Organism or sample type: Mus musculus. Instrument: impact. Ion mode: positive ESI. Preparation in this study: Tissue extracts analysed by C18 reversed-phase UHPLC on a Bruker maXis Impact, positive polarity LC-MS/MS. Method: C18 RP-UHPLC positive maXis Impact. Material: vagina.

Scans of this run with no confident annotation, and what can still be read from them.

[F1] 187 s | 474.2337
strong (>30%): 216.1232 [C10H18NO4+] 260.1127 [C11H18NO6+]
medium (5-30%): 81.0703 [C6H9+] 84.0829 99.0427 115.0396 [C5H7O3+] 123.1164 [C9H15+] 159.0648 [C7H11O4+] 176.0925 [C7H14NO4+] 203.0527 217.1285 261.1152 474.2332 [C22H36NO10+ (precursor)]
weak (<5%): 102.0899 136.0765
Assignment: Best ion formula, uncertain: C22H36NO10+. Estimated probability 0.70.

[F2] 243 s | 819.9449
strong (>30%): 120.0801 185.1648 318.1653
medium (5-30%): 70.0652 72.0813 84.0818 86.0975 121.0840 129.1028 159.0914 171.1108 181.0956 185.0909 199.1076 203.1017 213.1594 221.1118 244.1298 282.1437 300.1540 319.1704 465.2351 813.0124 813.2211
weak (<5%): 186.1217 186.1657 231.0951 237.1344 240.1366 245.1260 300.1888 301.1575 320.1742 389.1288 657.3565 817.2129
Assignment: By mass alone: 159.0914 C10H11N2+, 120.0801 C8H10N+, 72.0813 C4H10N+, 70.0652 C4H8N+. No confident formula. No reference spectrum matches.

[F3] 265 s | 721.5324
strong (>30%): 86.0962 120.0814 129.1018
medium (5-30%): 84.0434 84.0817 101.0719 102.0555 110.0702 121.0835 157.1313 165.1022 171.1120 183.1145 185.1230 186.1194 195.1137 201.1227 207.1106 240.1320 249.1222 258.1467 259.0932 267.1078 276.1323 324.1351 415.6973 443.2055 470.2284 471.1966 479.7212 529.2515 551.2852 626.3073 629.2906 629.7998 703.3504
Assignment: By mass alone: 165.1022 C9H13N2O+, 129.1018 C6H13N2O+, 86.0962 C5H12N+. No confident formula. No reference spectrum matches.
